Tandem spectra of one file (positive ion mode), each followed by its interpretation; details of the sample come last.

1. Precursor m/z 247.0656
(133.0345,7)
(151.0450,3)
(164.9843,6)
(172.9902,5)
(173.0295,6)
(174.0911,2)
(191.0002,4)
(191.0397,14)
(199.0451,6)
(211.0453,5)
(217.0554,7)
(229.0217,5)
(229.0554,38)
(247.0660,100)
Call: Losses from the precursor: H2O to 229.0554, CH2O to 217.0554, 2 H2O to 211.0453. No formula scored well. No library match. Eluted at 2.1 min.

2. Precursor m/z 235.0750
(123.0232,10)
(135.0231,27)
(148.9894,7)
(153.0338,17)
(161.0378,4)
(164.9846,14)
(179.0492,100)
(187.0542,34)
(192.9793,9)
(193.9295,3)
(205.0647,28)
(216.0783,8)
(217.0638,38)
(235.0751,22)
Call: Reads as metal adduct ion. Eluted at 2.1 min.

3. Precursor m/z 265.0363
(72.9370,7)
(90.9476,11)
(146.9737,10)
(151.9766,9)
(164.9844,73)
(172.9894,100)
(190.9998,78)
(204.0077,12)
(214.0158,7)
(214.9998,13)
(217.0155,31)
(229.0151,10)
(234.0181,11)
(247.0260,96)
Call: Losses from the precursor: H2O to 247.0260. Ranked ion formulas (unconfirmed): C11H10N2O4P+ (score 0.17, explains 78%). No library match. Eluted at 2.1 min.

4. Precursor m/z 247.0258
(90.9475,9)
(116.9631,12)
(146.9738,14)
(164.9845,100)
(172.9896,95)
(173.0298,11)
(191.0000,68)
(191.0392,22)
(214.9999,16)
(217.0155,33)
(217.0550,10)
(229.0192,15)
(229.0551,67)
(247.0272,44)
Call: Losses from the precursor: CH2O to 217.0155, CH4O to 214.9999. Ranked ion formulas (unconfirmed): C12H8ClN2O2+ (score 0.43, explains 45%). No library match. Eluted at 2.1 min.

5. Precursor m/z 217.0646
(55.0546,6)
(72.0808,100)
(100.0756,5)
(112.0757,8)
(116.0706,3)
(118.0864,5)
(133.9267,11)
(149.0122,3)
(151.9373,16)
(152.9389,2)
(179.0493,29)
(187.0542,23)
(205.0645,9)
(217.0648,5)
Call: Losses from the precursor: CH2O to 187.0542. Fragments with one fitting formula: 112.0757 C6H10NO+, 100.0756 C5H10NO+, 72.0808 C4H10N+, 55.0546 C4H7+. No formula scored well. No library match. Eluted at 2.1 min.

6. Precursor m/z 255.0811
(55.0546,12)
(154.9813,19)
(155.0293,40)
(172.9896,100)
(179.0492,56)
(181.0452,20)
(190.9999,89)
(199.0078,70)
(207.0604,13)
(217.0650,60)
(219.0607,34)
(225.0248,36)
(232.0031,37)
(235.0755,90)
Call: Losses from the precursor: HF to 235.0755, 2 H2O to 219.0607. Fragments with one fitting formula: 55.0546 C4H7+. No formula scored well. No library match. Eluted at 2.1 min.

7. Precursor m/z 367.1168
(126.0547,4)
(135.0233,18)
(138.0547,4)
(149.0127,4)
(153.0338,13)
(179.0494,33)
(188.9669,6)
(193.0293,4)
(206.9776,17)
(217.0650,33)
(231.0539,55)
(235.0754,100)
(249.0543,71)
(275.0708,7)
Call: Losses from the precursor: C5H8O4 to 235.0754. Ranked ion formulas (unconfirmed): C19H21ClN2NaO2+ (score 0.10, explains 81%). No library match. Eluted at 2.1 min.

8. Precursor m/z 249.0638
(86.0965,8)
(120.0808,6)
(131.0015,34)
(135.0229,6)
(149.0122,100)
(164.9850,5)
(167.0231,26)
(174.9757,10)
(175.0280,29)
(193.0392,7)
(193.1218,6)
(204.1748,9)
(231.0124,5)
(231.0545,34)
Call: Losses from the precursor: H2O to 231.0545. Fragments with one fitting formula: 86.0965 C5H12N+. Ranked ion formulas (unconfirmed): C11H15NaO3P+ (score 0.13, explains 58%). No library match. Eluted at 2.2 min.

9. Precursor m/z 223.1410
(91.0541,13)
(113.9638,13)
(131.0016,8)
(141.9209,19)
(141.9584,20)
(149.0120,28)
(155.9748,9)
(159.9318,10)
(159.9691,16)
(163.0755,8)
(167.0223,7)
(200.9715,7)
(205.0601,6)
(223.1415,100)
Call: The ion is C10H20N2NaO2+. Another ion of the same compound would help confirm this. Eluted at 2.8 min.

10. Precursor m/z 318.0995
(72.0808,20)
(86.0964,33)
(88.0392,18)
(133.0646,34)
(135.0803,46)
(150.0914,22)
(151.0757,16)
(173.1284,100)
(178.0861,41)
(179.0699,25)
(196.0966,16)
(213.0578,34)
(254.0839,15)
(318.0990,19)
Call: Losses from the precursor: CH2O2 + H2O to 254.0839. Fragments with one fitting formula: 151.0757 C9H11O2+, 150.0914 C9H12NO+, 135.0803 C9H11O+, 88.0392 C3H6NO2+, 86.0964 C5H12N+, 72.0808 C4H10N+. Often a marker: 86.0964 (leucine or isoleucine immonium); isomers are possible. No formula scored well. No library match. Eluted at 2.8 min.

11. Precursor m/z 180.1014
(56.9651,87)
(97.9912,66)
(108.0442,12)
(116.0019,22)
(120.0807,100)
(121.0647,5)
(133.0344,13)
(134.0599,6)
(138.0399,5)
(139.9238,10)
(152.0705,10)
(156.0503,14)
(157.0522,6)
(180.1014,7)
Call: Likely formula C10H13NO2 ([M+H]+, ion C10H14NO2+). Some main peaks are unassigned, so the spectrum may be mixed. Eluted at 2.9 min.

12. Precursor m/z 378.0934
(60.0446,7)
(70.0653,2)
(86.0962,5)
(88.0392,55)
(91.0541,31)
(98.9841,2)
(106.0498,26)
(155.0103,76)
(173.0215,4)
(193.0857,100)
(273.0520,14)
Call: Fragments with one fitting formula: 106.0498 C3H8NO3+, 91.0541 C7H7+, 88.0392 C3H6NO2+, 60.0446 C2H6NO+. Often a marker: 91.0541 (benzyl or tropylium); isomers are possible. Ranked ion formulas (unconfirmed): C14H21NO9P+ (score 0.44, explains 96%); C19H17NNaO6+ (score 0.36, explains 96%); C16H21KNO7+ (score 0.10, explains 100%). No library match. Eluted at 2.9 min.

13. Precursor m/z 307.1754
(70.0652,100) C4H8N+
(86.0964,5) C5H12N+
(112.0868,68) C5H10N3+ loss of C10H13NO3
(120.0809,4)
(146.0599,5) C9H8NO+ loss of C6H15N3O2
(147.0637,3)
(157.0759,12) C10H9N2+ loss of C5H14N2O3
(158.0603,5) C10H8NO+ loss of C5H15N3O2
(162.0382,4)
(175.0870,9) C10H11N2O+ loss of C5H12N2O2
(209.0597,6)
(229.0490,3)
(260.0921,8)
(307.1760,12) C15H23N4O3+ precursor
Call: Tentatively Feruloyl agmatine, COc1cc(C=CC(=O)NCCCCNC(=N)N)ccc1O (C15H22N4O3, [M+H]+). Class: Cinnamic acids and derivatives. A better scan would help confirm this. Eluted at 2.9 min.
Chance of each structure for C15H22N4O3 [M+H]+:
- 0.69 Feruloyl agmatine, COc1cc(C=CC(=O)NCCCCNC(=N)N)ccc1O
- 0.31 not listed

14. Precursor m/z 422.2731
(76.0393,65) C2H6NO2+
(81.0700,16) C6H9+
(95.0855,20) C7H11+
(107.0853,23) C8H11+
(109.1012,55) C8H13+
(121.1012,25) C9H13+
(123.1168,36) C9H15+
(133.1011,38) C10H13+
(173.1321,35) C13H17+
(239.1793,32)
(257.1895,31) C18H25O+ loss of C2H15NO7
(275.2001,100) C18H27O2+ loss of C2H13NO6
(293.2106,31) C18H29O3+ loss of C2H11NO5
(322.2375,22) C19H32NO3+ loss of CH8O5
Call: Likely formula C20H39NO8 ([M+H]+, ion C20H40NO8+). Eluted at 3.0 min.
Chance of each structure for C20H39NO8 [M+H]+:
- 0.12 O=C(O)CNC(=O)CCCCCCCC(O)C(O)CC(O)C(O)CCCCCO (in silico)
- 0.88 not listed

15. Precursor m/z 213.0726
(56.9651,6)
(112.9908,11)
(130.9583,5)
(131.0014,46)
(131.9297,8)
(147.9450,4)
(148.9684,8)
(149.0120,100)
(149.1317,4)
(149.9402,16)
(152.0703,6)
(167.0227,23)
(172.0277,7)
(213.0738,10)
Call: Tentative composition C8H14NaO5+. The call may need more than this one scan. Some main peaks are unassigned, so the spectrum may be mixed. Eluted at 3.1 min.

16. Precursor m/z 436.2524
(76.0393,37) C2H6NO2+
(95.0854,17) C7H11+
(109.1010,15) C8H13+
(141.0908,16) C8H13O2+
(155.1066,21) C9H15O2+
(159.1015,14) C8H15O3+
(173.1171,38) C9H17O3+
(225.1633,19) C17H21+
(233.1898,13) C16H25O+
(243.1742,14) C17H23O+ loss of C3H15NO8
(261.1844,100) C17H25O2+ loss of C3H13NO7
(279.1950,79) C17H27O3+ loss of C3H11NO6
(307.1907,32) C18H27O4+ loss of C2H11NO5
(354.2254,16)
Call: Tentative composition C20H38NO9+. Eluted at 3.1 min.

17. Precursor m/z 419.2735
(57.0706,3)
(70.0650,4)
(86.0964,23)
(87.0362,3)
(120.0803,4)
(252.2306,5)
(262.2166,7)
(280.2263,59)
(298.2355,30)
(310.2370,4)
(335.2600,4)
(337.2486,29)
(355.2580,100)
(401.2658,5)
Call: Losses from the precursor: CH2O2 + H2O to 355.2580. Fragments with one fitting formula: 86.0964 C5H12N+. Often a marker: 86.0964 (leucine or isoleucine immonium); isomers are possible. No formula scored well. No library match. Eluted at 3.1 min.

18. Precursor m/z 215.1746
(86.0964,33) C5H12N+ loss of C6H11NO2
(123.0805,7) C8H11O+ loss of C3H12N2O
(128.1070,42) C7H14NO+ loss of C4H9NO
(131.9297,8)
(132.9307,6)
(133.9266,32)
(145.1335,100) C7H17N2O+ loss of C4H6O
(149.9405,17)
(150.9422,11)
(150.9656,9)
(151.9374,59)
(156.1380,11) C9H18NO+ loss of C2H5NO
(173.1649,14) C9H21N2O+ loss of C2H2O
(215.1744,15) C11H23N2O2+ precursor
Call: Tentative composition C11H23N2O2+. The call may need more than this one scan. Eluted at 3.2 min.
Chance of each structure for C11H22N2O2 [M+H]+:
- 0.14 CCCC(=O)NCCCCCNC(C)=O (in silico)
- 0.86 not listed

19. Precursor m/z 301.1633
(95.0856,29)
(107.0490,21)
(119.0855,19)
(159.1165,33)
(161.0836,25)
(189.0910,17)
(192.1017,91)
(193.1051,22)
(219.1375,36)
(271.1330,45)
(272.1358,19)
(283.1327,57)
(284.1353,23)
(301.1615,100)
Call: Fragments with one fitting formula: 159.1165 C12H15+, 119.0855 C9H11+, 107.0490 C7H7O+, 95.0856 C7H11+. No formula scored well. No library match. Eluted at 3.2 min.

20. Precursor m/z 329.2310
(67.0542,29) C5H7+
(81.0699,49) C6H9+
(95.0856,27) C7H11+
(105.0698,25) C8H9+
(107.0855,35) C8H11+
(109.1012,97) C8H13+
(121.1011,31) C9H13+
(123.0805,25) C8H11O+
(123.1168,100) C9H15+
(133.1009,53) C10H13+ loss of C8H20O5
(173.1323,48) C13H17+ loss of C5H16O5
(235.1323,38)
(265.0857,42)
(275.2003,68) C18H27O2+ loss of 3 H2O
Call: Likely formula C18H32O5 ([M+H]+, ion C18H33O5+). Eluted at 3.3 min.

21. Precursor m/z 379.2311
(95.0856,32) C7H11+
(109.1012,20) C8H13+
(121.1011,19) C9H13+
(141.0908,26) C8H13O2+
(155.1065,24) C9H15O2+
(159.1016,38) C8H15O3+
(173.1174,38) C9H17O3+
(181.1222,14) C11H17O2+ loss of C7H18O6
(225.1640,16)
(233.1897,16) C16H25O+ loss of C2H10O7
(243.1737,20) C17H23O+ loss of CH12O7
(261.1845,100) C17H25O2+ loss of CH10O6
(279.1948,70) C17H27O3+ loss of CH8O5
(307.1895,24) C18H27O4+ loss of H8O4
Call: Tentative composition C18H35O8+. Eluted at 3.4 min.

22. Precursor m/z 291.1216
(88.0755,2)
(123.0439,43) C7H7O2+ loss of C9H12O3
(125.0596,23) C7H9O2+ loss of C9H10O3
(131.0018,1)
(149.0122,6)
(169.0857,18) C9H13O3+ loss of C7H6O2
(177.0069,7)
(195.0174,1)
(217.0491,3) C12H9O4+ loss of C4H10O
(235.0761,5)
(247.0961,25) C14H15O4+ loss of C2H4O
(273.1127,6) C16H17O4+ loss of H2O
(274.1059,1)
(291.1223,100) C16H19O5+ precursor
Call: Tentative composition C16H19O5+. Eluted at 3.4 min.

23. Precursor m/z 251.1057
(115.0866,3)
(131.0860,2)
(137.0684,3)
(149.0122,10)
(168.9753,3)
(186.9853,5)
(191.0853,100) C15H11+ loss of C2H4O2
(195.0723,3)
(205.1009,7) C16H13+ loss of CH2O2
(219.0802,87) C16H11O+ loss of CH4O
(220.0885,13) C16H12O+•
(221.0884,3)
(236.0821,24) C16H12O2+•
(251.1057,91) C17H15O2+ precursor
Call: Likely formula C17H14O2 ([M+H]+, ion C17H15O2+). Eluted at 3.5 min.

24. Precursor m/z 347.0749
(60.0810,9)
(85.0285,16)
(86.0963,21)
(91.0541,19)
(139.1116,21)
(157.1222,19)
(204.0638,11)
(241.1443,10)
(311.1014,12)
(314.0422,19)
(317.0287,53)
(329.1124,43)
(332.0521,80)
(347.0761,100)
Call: Fragments with one fitting formula: 139.1116 C9H15O+, 91.0541 C7H7+, 86.0963 C5H12N+, 85.0285 C4H5O2+, 60.0810 C3H10N+. Often a marker: 91.0541 (benzyl or tropylium), 86.0963 (leucine or isoleucine immonium), 85.0285 (the acylcarnitine marker); isomers are possible. No formula scored well. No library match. Eluted at 3.5 min.

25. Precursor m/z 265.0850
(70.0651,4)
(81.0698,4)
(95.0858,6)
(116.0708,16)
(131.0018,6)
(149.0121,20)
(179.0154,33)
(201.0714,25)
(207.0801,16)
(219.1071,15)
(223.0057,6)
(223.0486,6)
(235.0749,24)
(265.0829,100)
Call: Losses from the precursor: CH2O to 235.0749. Fragments with one fitting formula: 116.0708 C5H10NO2+, 95.0858 C7H11+, 81.0698 C6H9+, 70.0651 C4H8N+. No formula scored well. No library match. Eluted at 3.6 min.

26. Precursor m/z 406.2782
(76.0393,100) C2H6NO2+
(81.0699,26) C6H9+
(93.0696,28) C7H9+
(95.0854,27) C7H11+
(107.0855,31) C8H11+
(109.1009,25) C8H13+
(121.1011,52) C9H13+
(135.1166,45) C10H15+
(175.1481,44) C13H19+
(241.1948,41) C18H25+ loss of C2H15NO7
(259.2050,57) C18H27O+ loss of C2H13NO6
(277.2163,70) C18H29O2+ loss of C2H11NO5
(306.2420,27) C19H32NO2+ loss of CH8O5
(352.2466,36)
Call: Tentative composition C20H40NO7+. Eluted at 3.6 min.

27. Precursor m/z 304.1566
(107.0492,11) C7H7O+ loss of C7H19NO3S
(121.1011,15) C9H13+ loss of C5H13NO4S
(131.0855,18) C10H11+ loss of C4H15NO4S
(135.1168,7) C10H15+ loss of C4H11NO4S
(145.1011,35) C11H13+ loss of C3H13NO4S
(149.0961,14) C10H13O+ loss of C4H13NO3S
(163.1117,31) C11H15O+ loss of C3H11NO3S
(173.0961,20) C12H13O+ loss of C2H13NO3S
(181.1223,13) C11H17O2+ loss of C3H9NO2S
(191.1065,100) C12H15O2+ loss of C2H11NO2S
(209.1169,73) C12H17O3+ loss of C2H9NOS
(223.0785,8) C12H15O2S+ loss of C2H11NO2
(227.1273,39) C12H19O4+ loss of C2H7NS
(287.1305,11) C14H23O4S+ loss of NH3
Call: The ion is C14H26NO4S+. A better scan would help confirm this. Eluted at 3.6 min.

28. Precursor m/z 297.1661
(67.0543,3) C5H7+
(81.0699,2) C6H9+
(95.0855,5) C7H11+
(109.1013,24) C8H13+ loss of C6H13NaO5
(113.0709,2)
(121.1013,1) C9H13+ loss of C5H13NaO5
(137.0960,3) C9H13O+ loss of C5H13NaO4
(173.1179,1) C9H17O3+ loss of C5H9NaO2
(201.0717,3)
(215.0115,1)
(256.2636,3)
(261.1852,5)
(279.1566,24) C14H24NaO4+ loss of H2O
(297.1668,100) C14H26NaO5+ precursor
Call: Tentative composition C14H26NaO5+. Eluted at 3.6 min.

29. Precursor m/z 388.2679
(76.0393,100) C2H6NO2+
(81.0698,29) C6H9+
(95.0854,50) C7H11+
(107.0853,23) C8H11+
(109.1013,59) C8H13+
(121.1011,38) C9H13+
(123.1168,43) C9H15+
(133.1015,24) C10H13+
(135.1169,48) C10H15+
(149.1325,42) C11H17+
(187.1330,24) C10H19O3+
(259.2055,32) C18H27O+ loss of C2H11NO5
(277.2163,88) C18H29O2+ loss of C2H9NO4
(295.2258,27) C18H31O3+ loss of C2H7NO3
Call: Likely formula C20H37NO6 ([M+H]+, ion C20H38NO6+). Class: Carboxylic acids and derivatives. Eluted at 3.7 min.

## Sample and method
Source: Varecia variegata
MS platform: Q Exactive
Method: LC-MS/MS, Q Exactive, DDA
Material: feces
Extract: 50% methanol
Study: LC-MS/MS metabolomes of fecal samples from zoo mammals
